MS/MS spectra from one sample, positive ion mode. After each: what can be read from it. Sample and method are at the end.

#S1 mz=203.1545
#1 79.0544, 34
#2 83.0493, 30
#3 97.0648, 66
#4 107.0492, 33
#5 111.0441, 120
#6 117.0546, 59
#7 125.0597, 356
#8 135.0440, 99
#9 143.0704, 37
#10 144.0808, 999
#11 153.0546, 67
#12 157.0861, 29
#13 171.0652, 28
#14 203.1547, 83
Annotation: Precursor loses C3H9N to 144.0808. Likely formula C13H18N2 ([M+H]+, ion C13H19N2+). Estimated probability 0.85. Retention 224 s.

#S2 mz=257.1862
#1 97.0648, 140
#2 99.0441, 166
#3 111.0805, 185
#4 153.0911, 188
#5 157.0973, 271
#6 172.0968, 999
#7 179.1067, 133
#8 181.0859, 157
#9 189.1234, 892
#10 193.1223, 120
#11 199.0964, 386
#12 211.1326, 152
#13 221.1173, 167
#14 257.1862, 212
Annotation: Precursor loses C5H8 to 189.1234. Best ion formula, uncertain: C13H25N2O3+. Another ion of the same compound would help confirm this. Estimated probability 0.62. Retention 256 s.

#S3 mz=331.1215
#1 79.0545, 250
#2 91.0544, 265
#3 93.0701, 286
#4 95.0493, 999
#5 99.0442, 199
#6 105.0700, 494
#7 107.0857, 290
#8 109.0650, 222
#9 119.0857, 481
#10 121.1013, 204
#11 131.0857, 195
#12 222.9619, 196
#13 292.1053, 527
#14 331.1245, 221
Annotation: Fragments with one fitting formula: 119.0857 C9H11+, 105.0700 C8H9+, 95.0493 C6H7O+. Retention 263 s.

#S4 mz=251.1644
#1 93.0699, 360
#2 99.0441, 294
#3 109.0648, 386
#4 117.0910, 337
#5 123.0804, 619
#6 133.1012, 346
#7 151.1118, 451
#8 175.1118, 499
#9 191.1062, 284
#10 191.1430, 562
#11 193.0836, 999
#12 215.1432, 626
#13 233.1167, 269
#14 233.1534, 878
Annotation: Precursor loses H2O to 233.1534, 2 H2O to 215.1432, C2H4O2 to 191.1430. Assigned ions: 233.1534 C15H21O2+, 215.1432 C15H19O+, 191.1430 C13H19O+, 175.1118 C12H15O+, 151.1118 C10H15O+, 109.0648 C7H9O+. Likely formula C15H22O3 ([M+H]+, ion C15H23O3+). Estimated probability 0.92. Retention 286 s.

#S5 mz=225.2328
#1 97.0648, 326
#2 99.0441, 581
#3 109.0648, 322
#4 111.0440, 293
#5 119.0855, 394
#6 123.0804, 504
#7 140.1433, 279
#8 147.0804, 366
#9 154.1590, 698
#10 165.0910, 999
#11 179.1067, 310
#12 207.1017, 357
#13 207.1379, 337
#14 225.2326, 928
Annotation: Peaks explained: 154.1590 C10H20N+, 140.1433 C9H18N+, 119.0855 C9H11+. Likely formula C14H28N2 ([M+H]+, ion C14H29N2+). Some main peaks are unassigned, so the spectrum may be mixed. Retention 295 s.

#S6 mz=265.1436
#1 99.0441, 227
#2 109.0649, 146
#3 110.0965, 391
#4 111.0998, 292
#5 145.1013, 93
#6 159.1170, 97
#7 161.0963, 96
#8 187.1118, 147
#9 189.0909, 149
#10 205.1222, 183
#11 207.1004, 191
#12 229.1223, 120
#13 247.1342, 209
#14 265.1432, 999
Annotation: Precursor loses 2 H2O to 229.1223, C2H4O2 to 205.1222. Peaks explained: 205.1222 C13H17O2+, 99.0441 C5H7O2+. Ion formula C15H21O4+; adduct and structure open. Estimated probability 1.00. Retention 298 s.

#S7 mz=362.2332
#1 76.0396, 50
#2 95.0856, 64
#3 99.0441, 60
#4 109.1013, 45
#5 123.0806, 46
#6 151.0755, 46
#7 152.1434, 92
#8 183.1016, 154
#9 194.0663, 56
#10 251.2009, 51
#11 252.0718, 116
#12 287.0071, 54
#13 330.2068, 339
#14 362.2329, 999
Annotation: Precursor loses CH4O to 330.2068. Best ion formula, uncertain: C21H32NO4+. Estimated probability 0.65. Retention 328 s.

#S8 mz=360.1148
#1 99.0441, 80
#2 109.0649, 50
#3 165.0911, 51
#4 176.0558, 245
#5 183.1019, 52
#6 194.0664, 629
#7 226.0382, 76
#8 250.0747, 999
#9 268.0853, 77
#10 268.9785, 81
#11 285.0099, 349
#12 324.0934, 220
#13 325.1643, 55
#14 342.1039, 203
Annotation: Precursor loses H2O to 342.1039, 2 H2O to 324.0934. Fragments with one fitting formula: 165.0911 C10H13O2+, 109.0649 C7H9O+, 99.0441 C5H7O2+. Formula candidates: C12H26NO7S2+, score 0.78. Top candidate: [M+H]+ of C12H25NO7S2. Retention 330 s.

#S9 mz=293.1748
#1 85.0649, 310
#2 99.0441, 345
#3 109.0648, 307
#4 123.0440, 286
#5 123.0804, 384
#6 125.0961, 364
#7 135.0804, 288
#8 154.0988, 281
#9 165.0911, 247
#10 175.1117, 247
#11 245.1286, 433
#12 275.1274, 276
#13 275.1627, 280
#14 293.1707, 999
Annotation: Ion formula C17H25O4+; adduct and structure open. Estimated probability 1.00. Retention 351 s.

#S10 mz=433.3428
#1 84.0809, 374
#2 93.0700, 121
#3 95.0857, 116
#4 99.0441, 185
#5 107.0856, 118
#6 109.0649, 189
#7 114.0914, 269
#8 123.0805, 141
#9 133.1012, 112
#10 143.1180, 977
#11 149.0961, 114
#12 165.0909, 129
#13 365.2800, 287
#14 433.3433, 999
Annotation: Precursor loses C5H8 to 365.2800. Best ion formula, uncertain: C26H45N2O3+. Estimated probability 0.64. Retention 388 s.

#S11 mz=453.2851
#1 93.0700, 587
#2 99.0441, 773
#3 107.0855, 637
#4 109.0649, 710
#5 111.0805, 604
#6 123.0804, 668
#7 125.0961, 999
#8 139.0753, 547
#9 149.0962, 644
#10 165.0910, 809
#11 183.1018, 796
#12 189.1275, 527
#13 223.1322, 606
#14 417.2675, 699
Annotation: Assigned ions: 183.1018 C10H15O3+, 165.0910 C10H13O2+, 125.0961 C8H13O+. Best ion formula, uncertain: C25H41O7+. Estimated probability 0.60. Retention 394 s.

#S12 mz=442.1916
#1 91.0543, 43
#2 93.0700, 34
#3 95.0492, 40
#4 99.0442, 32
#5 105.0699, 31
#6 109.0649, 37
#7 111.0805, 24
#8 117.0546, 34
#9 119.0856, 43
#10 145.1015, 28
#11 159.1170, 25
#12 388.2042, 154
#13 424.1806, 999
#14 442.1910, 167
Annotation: Precursor loses H2O to 424.1806. Formula candidates: C17H32NO12+, score 0.77; C23H34Cl2NO3+, score 0.08. Top candidate: [M+H]+ of C17H31NO12. Retention 398 s.

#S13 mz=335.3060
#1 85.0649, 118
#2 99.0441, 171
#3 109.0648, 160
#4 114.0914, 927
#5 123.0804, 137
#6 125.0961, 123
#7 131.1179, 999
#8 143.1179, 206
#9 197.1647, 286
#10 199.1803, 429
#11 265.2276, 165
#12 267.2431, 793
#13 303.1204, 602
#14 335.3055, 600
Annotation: Precursor loses C5H8 to 267.2431. Fragments with one fitting formula: 143.1179 C7H15N2O+, 131.1179 C6H15N2O+, 114.0914 C6H12NO+. Formula candidates: C21H39N2O+, score 0.46. Retention 404 s.

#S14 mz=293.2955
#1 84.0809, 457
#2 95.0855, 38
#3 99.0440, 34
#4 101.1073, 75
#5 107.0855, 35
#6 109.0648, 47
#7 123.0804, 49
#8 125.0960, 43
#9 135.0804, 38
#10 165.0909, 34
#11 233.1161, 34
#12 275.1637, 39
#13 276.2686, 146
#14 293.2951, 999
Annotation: Precursor loses NH3 to 276.2686. Fragments with one fitting formula: 101.1073 C5H13N2+, 95.0855 C7H11+, 84.0809 C5H10N+. Formula candidates: C19H37N2+, score 0.83. Top candidate: [M+H]+ of C19H36N2. Retention 426 s.

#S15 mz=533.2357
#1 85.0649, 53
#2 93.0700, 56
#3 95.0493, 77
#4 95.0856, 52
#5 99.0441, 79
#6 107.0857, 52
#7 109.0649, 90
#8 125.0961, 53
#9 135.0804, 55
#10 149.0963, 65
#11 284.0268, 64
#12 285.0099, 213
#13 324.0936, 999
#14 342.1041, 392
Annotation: Fragments with one fitting formula: 109.0649 C7H9O+, 99.0441 C5H7O2+, 95.0493 C6H7O+. Formula candidates: C23H37N2O12+, score 0.20. Retention 471 s.

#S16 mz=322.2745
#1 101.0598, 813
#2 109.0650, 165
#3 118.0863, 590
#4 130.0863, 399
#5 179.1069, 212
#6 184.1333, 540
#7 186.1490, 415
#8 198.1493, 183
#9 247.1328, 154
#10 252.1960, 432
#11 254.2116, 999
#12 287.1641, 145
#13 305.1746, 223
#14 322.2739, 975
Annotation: Precursor loses C5H8 to 254.2116. Fragments: 254.2116 C15H28NO2+, 118.0863 C5H12NO2+, 101.0598 C5H9O2+. Likely formula C20H35NO2 ([M+H]+, ion C20H36NO2+). Estimated probability 0.85. Retention 489 s.

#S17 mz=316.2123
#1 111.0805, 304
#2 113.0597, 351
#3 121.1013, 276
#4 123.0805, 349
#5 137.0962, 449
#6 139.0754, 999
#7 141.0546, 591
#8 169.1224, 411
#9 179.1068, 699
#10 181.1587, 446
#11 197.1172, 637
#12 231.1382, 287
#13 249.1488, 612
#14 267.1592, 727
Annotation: Main product ions: 267.1592 C15H23O4+, 249.1488 C15H21O3+, 197.1172 C11H17O3+, 141.0546 C7H9O3+, 139.0754 C8H11O2+, 137.0962 C9H13O+. Likely formula C16H26O5 ([M+NH4]+, ion C16H30NO5+). Estimated probability 0.89. Retention 505 s.

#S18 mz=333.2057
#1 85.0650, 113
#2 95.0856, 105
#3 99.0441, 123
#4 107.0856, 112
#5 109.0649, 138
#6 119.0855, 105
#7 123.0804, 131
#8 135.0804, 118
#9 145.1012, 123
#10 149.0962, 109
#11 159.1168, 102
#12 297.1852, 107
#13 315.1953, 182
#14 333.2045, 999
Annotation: Precursor loses H2O to 315.1953, 2 H2O to 297.1852. Assigned ions: 315.1953 C20H27O3+, 145.1012 C11H13+, 109.0649 C7H9O+, 99.0441 C5H7O2+. Best ion formula, uncertain: C20H29O4+. Estimated probability 0.67. Retention 538 s.

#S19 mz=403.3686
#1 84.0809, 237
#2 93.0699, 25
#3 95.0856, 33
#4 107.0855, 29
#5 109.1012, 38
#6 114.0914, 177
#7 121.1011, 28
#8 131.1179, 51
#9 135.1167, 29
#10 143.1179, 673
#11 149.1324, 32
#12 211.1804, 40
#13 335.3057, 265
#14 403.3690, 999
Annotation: Precursor loses C5H8 to 335.3057. Fragments: 335.3057 C21H39N2O+, 143.1179 C7H15N2O+, 84.0809 C5H10N+. Likely formula C26H46N2O ([M+H]+, ion C26H47N2O+). Estimated probability 0.84. Retention 558 s.

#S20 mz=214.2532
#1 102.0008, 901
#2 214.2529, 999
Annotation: Best ion formula, uncertain: C14H32N+. Retention 566 s.

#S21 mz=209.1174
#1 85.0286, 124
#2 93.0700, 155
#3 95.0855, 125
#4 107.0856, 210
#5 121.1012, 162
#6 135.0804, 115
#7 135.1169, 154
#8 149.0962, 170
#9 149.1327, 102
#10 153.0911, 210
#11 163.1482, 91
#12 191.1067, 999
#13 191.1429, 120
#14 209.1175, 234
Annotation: Precursor loses H2O to 191.1067, C2H2O3 to 135.1169. Ion formula C12H17O3+; adduct and structure open. A better scan would help confirm this. Estimated probability 0.97. Retention 576 s.

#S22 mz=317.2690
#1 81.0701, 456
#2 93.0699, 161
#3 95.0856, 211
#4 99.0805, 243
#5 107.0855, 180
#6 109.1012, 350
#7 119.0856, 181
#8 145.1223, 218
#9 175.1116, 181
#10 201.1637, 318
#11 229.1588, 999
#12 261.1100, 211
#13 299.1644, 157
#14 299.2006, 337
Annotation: Best ion formula, uncertain: C18H37O4+. The call may need more than this one scan. Estimated probability 0.72. Retention 585 s.

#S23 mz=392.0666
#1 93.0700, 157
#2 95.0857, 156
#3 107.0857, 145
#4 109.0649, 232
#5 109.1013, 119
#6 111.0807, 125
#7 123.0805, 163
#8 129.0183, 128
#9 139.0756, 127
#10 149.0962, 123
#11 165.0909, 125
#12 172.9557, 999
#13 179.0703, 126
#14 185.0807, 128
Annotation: Formula candidates: C14H20NO8P2+, score 0.83; C15H20ClNO7P+, score 0.11. Assuming C14H20NO8P2+: assigned ions: 172.9557 C5H3O3P2+, 109.0649 C7H9O+, 95.0857 C7H11+, 93.0700 C7H9+. Retention 599 s.

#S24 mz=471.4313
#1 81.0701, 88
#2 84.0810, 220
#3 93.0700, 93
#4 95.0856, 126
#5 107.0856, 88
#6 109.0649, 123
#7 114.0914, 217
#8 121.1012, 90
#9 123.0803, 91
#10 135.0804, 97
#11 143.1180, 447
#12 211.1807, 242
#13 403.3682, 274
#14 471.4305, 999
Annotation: Precursor loses C5H8 to 403.3682. Likely formula C31H54N2O ([M+H]+, ion C31H55N2O+). Class: Prenol lipids. A better scan would help confirm this. Estimated probability 0.88. Retention 611 s.

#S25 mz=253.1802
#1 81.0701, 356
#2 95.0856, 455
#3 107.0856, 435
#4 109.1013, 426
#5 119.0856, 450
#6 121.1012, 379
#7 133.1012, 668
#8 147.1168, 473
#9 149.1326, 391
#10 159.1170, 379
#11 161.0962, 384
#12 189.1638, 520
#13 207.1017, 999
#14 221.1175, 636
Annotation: Precursor loses CH2O2 + H2O to 189.1638. Likely formula C15H24O3 ([M+H]+, ion C15H25O3+). Estimated probability 0.83. Retention 618 s.

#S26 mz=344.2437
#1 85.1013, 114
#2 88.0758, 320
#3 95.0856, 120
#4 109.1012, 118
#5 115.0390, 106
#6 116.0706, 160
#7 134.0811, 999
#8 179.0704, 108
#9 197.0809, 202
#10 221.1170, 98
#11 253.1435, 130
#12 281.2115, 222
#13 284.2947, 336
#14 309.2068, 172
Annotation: Precursor loses H2O + NH3 to 309.2068. Peaks explained: 134.0811 C5H12NO3+, 88.0758 C4H10NO+. Best ion formula, uncertain: C18H34NO5+. Estimated probability 0.84. Retention 619 s.

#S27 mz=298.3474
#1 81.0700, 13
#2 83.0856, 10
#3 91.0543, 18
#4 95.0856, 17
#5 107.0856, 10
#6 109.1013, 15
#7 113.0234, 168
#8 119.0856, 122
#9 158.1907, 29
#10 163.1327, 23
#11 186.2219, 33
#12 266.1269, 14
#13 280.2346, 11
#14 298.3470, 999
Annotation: Best ion formula, uncertain: C20H44N+. Retention 626 s.

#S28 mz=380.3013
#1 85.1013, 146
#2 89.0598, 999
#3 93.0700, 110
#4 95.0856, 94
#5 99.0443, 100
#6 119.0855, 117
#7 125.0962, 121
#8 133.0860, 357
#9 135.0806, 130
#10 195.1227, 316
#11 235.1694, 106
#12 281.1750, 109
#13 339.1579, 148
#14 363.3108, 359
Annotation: Likely formula C19H38O6 ([M+NH4]+, ion C19H42NO6+). A better scan would help confirm this. Estimated probability 0.73. Retention 630 s.

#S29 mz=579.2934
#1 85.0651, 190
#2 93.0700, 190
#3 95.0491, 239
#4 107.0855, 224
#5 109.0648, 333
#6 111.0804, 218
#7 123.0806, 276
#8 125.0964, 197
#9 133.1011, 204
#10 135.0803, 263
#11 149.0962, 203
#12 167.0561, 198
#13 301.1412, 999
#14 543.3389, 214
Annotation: Best ion formula, uncertain: C32H44NaO8+. Estimated probability 0.60. Retention 637 s.

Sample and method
Source given for the study: environmental samples
Acquired on: Q Exactive
Preparation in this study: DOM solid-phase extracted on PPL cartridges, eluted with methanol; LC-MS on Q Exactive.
Sample metadata: extract: PPL solid-phase extraction, methanol; material: seawater dissolved organic matter (PPL extract); setting: water depth 2 m
Study: DOM - Patagonia Fjord
